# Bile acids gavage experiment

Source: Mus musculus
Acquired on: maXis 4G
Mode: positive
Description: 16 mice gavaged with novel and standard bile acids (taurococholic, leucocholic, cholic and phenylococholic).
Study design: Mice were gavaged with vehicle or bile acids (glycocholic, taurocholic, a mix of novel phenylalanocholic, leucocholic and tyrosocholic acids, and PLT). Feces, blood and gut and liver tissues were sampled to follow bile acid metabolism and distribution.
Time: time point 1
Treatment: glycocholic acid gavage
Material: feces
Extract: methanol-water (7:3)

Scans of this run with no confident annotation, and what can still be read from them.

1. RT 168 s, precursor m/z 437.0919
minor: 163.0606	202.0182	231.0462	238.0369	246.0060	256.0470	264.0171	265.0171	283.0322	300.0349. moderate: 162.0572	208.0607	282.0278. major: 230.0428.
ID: Tentative composition C20H18N2NaO8+. (p = 0.87).
Annotated peaks: 208.0607 C10H10NO4+; 230.0428 C10H9NNaO4+; 256.0470 C10H10NO7+ loss of C10H8NNaO

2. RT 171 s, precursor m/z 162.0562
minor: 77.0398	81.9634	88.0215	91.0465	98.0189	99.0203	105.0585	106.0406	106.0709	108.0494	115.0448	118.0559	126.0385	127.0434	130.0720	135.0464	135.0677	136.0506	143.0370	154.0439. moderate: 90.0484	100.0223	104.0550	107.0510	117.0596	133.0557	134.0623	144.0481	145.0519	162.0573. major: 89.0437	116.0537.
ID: Tentative composition C6H12NO2S+. The call may need more than this one scan.

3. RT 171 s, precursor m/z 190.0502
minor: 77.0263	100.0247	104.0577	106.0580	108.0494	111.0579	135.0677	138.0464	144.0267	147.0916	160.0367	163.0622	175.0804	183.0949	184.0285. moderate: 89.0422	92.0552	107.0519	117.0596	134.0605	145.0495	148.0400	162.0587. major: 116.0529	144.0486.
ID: Tentative composition C10H8NO3+. This ion alone may not settle the call. Some main peaks are unassigned, so the spectrum may be mixed.

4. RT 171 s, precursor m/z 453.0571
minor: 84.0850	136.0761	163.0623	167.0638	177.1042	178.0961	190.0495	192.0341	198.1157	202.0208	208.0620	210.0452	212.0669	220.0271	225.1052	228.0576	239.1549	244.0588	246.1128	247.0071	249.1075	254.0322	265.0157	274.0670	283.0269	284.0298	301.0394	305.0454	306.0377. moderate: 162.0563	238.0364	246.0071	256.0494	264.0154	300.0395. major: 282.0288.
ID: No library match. Tentative formulas, best first: C18H17N2O10S+ (97% of fragment height).

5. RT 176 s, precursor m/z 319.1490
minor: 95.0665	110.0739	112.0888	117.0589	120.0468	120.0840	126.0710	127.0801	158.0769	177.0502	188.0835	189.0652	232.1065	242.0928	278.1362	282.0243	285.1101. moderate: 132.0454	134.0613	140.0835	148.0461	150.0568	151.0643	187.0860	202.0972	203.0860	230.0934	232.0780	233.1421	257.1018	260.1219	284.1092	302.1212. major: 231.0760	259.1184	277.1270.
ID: Ion C14H19N6O3+, likely [M+H]+ of C14H18N6O3; structure open. This scan alone may not settle the call. (p = 0.72).
Annotated peaks: 132.0454 C8H6NO+ loss of C6H13N5O2; 134.0613 C8H8NO+ loss of C6H11N5O2; 187.0860 C11H11N2O+ loss of C3H8N4O2; 189.0652 C10H9N2O2+ loss of C4H10N4O; 202.0972 C11H12N3O+ loss of C3H7N3O2; 230.0934 C12H12N3O2+ loss of C2H7N3O; 231.0760 C12H11N2O3+ loss of C2H8N4; 242.0928 C13H12N3O2+ loss of CH7N3O; 257.1018 C13H13N4O2+ loss of CH6N2O; 259.1184 C13H15N4O2+ loss of CH4N2O

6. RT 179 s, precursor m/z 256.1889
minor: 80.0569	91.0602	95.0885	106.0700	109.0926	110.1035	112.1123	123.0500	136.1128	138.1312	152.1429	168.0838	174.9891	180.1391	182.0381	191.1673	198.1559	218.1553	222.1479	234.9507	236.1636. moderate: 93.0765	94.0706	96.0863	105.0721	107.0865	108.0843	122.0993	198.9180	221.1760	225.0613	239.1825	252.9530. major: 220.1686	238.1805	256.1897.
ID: Ion C14H26NO3+, likely [M+H]+ of C14H25NO3; structure open. (p = 0.78).
Annotated peaks: 107.0865 C8H11+ loss of C6H15NO3; 112.1123 C7H14N+ loss of C7H12O3; 136.1128 C9H14N+ loss of C5H12O3; 152.1429 C10H18N+ loss of C4H8O3; 180.1391 C11H18NO+ loss of C3H8O2; 220.1686 C14H22NO+ loss of 2 H2O; 222.1479 C13H20NO2+ loss of CH6O; 238.1805 C14H24NO2+ loss of H2O; 256.1897 precursor

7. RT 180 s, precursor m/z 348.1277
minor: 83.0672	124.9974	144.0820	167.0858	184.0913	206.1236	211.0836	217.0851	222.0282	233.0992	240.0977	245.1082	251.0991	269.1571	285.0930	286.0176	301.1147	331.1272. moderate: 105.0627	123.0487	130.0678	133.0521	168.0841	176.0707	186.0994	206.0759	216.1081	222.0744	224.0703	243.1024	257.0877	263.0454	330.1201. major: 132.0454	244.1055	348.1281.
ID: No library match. Formula: undetermined. Neutral losses: H2O to 330.1201. Small ions: 144.0820 C10H10N+.

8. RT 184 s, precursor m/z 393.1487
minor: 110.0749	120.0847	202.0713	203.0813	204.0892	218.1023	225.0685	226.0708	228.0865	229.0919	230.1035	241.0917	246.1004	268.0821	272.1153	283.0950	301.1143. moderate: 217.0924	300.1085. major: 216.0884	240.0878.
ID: Tentatively COC(=O)NC(C(=O)OC)C(O)Cc1c(C)nc2n(C)c3nc[nH]c3c(=O)n12 (C16H20N6O6, [M+H]+). (p = 0.63).
Annotated peaks: 204.0892 C9H10N5O+ loss of C7H11NO5; 226.0708 C10H12NO5+ loss of C6H9N5O; 300.1085 C14H14N5O3+ loss of C2H7NO3
Candidates for C16H20N6O6 [M+H]+, with the chance of each: COC(=O)NC(C(=O)OC)C(O)Cc1c(C)nc2n(C)c3nc[nH]c3c(=O)n12 (63%); COC(=O)NC(CC(O)c1c(C)nc2n(C)c3nc[nH]c3c(=O)n12)C(=O)OC (in silico) (3%); other (34%)

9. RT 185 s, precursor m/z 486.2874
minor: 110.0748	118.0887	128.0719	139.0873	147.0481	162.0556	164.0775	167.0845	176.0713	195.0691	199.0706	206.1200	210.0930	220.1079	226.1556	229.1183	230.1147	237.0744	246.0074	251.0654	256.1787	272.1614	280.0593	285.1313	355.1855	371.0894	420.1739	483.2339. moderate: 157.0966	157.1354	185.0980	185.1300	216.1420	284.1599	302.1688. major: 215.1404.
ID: Ion C22H40N5O7+, likely [M+H]+ of C22H39N5O7; structure open. Likely class: Polypeptides. This scan alone may not settle the call. (p = 0.86).
Annotated peaks: 128.0719 C6H10NO2+; 139.0873 C7H11N2O+; 157.0966 C7H13N2O2+; 162.0556 C9H8NO2+; 176.0713 C10H10NO2+; 185.1300 C9H17N2O2+; 210.0930 C14H12NO+; 215.1404 C10H19N2O3+; 220.1079 C11H14N3O2+; 226.1556 C11H20N3O2+; 229.1183 C10H17N2O4+; 230.1147 C9H16N3O4+; 272.1614 C12H22N3O4+; 284.1599 C13H22N3O4+; 302.1688 C8H24N5O7+ loss of C14H16; 355.1855 C17H27N2O6+ loss of C5H13N3O
Candidates for C22H39N5O7 [M+H]+, with the chance of each: CC(C)CC(N)C(=O)NC(C)C(=O)NC(CO)C(=O)N1CCCC1C(=O)NC(C(=O)O)C(C)C (in silico) (7%); CC(C)CC(NC(=O)C(C)N)C(=O)NC(CO)C(=O)N1CCCC1C(=O)NC(C(=O)O)C(C)C (in silico) (3%); other (90%)

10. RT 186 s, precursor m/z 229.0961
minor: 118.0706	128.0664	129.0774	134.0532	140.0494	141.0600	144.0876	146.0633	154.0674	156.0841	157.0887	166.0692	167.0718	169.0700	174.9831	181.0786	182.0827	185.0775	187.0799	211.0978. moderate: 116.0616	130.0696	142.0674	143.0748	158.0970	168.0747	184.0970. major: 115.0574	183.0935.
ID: Ion formula C13H13N2O2+; adduct and structure open. This scan alone may not settle the call. Some main peaks are unassigned, so the spectrum may be mixed.

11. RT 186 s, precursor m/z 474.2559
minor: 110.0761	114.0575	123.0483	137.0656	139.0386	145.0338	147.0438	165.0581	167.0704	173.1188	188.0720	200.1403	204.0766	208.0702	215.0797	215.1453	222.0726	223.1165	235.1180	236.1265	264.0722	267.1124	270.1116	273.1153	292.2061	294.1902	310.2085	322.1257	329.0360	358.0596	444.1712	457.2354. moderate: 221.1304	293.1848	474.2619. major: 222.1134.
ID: Tentatively NCCCN(CCCCNC(=O)CCc1ccc(O)c(O)c1)C(=O)CCc1ccc(O)c(O)c1 or a related isomer (C25H35N3O6, [M+H]+). Likely class: Phenols. (p = 0.51).
Annotated peaks: 221.1304 C12H17N2O2+; 222.1134 C12H16NO3+; 235.1180 C10H19O6+; 292.2061 C21H26N+ loss of C4H10N2O6; 293.1848 C16H25N2O3+ loss of C9H11NO3; 457.2354 C25H33N2O6+ loss of NH3; 474.2619 precursor
Candidates for C25H35N3O6 [M+H]+, with the chance of each: Di-dihydrocaffeoyl spermidine, O=C(CCc1ccc(O)c(O)c1)NCCCCNCCCNC(=O)CCc1ccc(O)c(O)c1 (25%); NCCCCN(CCCNC(=O)CCc1ccc(O)c(O)c1)C(=O)CCc1ccc(O)c(O)c1 (20%); NCCCN(CCCCNC(=O)CCc1ccc(O)c(O)c1)C(=O)CCc1ccc(O)c(O)c1 (17%); other (38%)

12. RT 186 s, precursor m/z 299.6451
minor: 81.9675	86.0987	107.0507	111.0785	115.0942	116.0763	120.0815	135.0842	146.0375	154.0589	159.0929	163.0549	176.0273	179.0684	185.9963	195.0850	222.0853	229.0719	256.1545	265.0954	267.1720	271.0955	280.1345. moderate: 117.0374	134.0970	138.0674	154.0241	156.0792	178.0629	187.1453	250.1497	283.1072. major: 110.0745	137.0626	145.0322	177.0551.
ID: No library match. Formula: undetermined.

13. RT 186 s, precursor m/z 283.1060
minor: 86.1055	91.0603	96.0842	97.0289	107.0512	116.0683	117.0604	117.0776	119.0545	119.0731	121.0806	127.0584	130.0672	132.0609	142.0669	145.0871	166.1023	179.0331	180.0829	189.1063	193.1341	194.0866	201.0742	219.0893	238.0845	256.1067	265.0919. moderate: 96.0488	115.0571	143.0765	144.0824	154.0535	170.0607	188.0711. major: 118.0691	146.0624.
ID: Tentative composition C16H15N2O3+. This scan alone may not settle the call. Some main peaks are unassigned, so the spectrum may be mixed.

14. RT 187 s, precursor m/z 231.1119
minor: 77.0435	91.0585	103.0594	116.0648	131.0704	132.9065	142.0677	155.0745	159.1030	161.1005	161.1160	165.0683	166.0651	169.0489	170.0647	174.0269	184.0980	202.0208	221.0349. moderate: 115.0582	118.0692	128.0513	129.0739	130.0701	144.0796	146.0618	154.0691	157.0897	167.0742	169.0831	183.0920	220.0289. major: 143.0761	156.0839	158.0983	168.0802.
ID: Ion formula C13H15N2O2+; adduct and structure open. This scan alone may not settle the call. Some main peaks are unassigned, so the spectrum may be mixed.

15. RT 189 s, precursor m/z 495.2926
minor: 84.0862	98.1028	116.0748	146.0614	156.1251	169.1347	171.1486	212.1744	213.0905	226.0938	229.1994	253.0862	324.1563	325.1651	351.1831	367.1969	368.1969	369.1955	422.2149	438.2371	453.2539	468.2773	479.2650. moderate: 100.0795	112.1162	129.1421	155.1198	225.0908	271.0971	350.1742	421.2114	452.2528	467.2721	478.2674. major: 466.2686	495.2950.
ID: Ion C28H39N4O4+, likely [M+H]+ of C28H38N4O4; structure open. Likely class: Macrolactams. (p = 0.76).
Annotated peaks: 146.0614 C9H8NO+; 169.1347 C9H17N2O+; 171.1486 C9H19N2O+; 212.1744 C11H22N3O+; 213.0905 C14H13O2+; 225.0908 C15H13O2+; 253.0862 C16H13O3+; 325.1651 C18H21N4O2+ loss of C10H18O2; 350.1742 C22H24NO3+ loss of C6H15N3O; 351.1831 C20H23N4O2+ loss of C8H16O2; 368.1969 C21H26N3O3+ loss of C7H13NO; 421.2114 C25H29N2O4+ loss of C3H10N2; 438.2371 C25H32N3O4+ loss of C3H7N; 452.2528 C26H34N3O4+ loss of C2H5N; 466.2686 C27H36N3O4+ loss of CH3N; 478.2674 C28H36N3O4+ loss of NH3; 479.2650 C27H35N4O4+ loss of CH4; 495.2950 precursor
Candidates for C28H38N4O4 [M+H]+, with the chance of each: O=C1CC2NCCCNCCCCN(CCCN1)C(=O)CCc1ccc(O)c(c1)Oc1ccc2cc1 (in silico) (17%); other (83%)

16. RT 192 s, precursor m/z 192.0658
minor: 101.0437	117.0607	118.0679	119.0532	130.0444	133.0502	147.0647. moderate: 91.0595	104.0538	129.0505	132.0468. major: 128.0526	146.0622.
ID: Tentatively N-acetyl-dl-methionine, CSCCC(NC(C)=O)C(=O)O (C7H13NO3S, [M+H]+). (p = 0.51).
Annotated peaks: 104.0538 C4H10NS+ loss of C3H4O3; 118.0679 C5H12NS+ loss of C2H2O3; 119.0532 C5H11OS+ loss of C2H3NO2; 128.0526 C6H10NS+ loss of CH2O2 + H2O; 132.0468 C5H10NOS+ loss of C2H4O2
Candidates for C7H13NO3S [M+H]+, with the chance of each: N-acetyl-dl-methionine, CSCCC(NC(C)=O)C(=O)O (51%); CC(=O)CNC(CCS)C(=O)O (5%); other (44%)
